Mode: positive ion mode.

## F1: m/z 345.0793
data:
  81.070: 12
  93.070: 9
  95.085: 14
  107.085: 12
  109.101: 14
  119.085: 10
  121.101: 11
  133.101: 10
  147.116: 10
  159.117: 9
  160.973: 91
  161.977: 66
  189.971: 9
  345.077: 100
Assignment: Fragments with one fitting formula: 159.117 C12H15+, 133.101 C10H13+, 121.101 C9H13+, 119.085 C9H11+, 109.101 C8H13+, 107.085 C8H11+, 95.085 C7H11+, 93.070 C7H9+, 81.070 C6H9+. Eluted at 328 s.

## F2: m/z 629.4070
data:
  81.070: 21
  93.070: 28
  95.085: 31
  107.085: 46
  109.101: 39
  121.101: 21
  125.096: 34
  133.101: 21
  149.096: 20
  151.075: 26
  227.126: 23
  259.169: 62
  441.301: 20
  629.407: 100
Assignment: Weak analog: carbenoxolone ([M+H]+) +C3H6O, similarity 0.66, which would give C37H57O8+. Candidate ion formulas, none certain: C37H57O8+ 0.13. Fragments with one fitting formula: 149.096 C10H13O+, 133.101 C10H13+, 125.096 C8H13O+, 121.101 C9H13+, 109.101 C8H13+, 107.085 C8H11+, 95.085 C7H11+, 93.070 C7H9+, 81.070 C6H9+. Eluted at 327 s.

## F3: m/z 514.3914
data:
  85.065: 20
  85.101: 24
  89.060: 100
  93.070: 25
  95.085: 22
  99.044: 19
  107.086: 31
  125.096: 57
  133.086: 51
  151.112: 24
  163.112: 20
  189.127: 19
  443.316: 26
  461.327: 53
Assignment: Fragments with one fitting formula: 163.112 C11H15O+, 151.112 C10H15O+, 133.086 C6H13O3+, 125.096 C8H13O+, 107.086 C8H11+, 99.044 C5H7O2+, 95.085 C7H11+, 93.070 C7H9+, 89.060 C4H9O2+, 85.101 C6H13+, 85.065 C5H9O+. Often a marker: 133.086 (polyethylene glycol unit), 89.060 (polyethylene glycol unit); isomers are possible. Eluted at 327 s.

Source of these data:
Organism listed for the study: Homo sapiens
Instrument: Q Exactive
Study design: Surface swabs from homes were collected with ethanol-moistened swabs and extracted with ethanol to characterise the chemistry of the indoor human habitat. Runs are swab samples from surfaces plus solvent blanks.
This injection: setting: house; extract: ethanol; material: surface swab
Title: Homechem LCMS data
Tags: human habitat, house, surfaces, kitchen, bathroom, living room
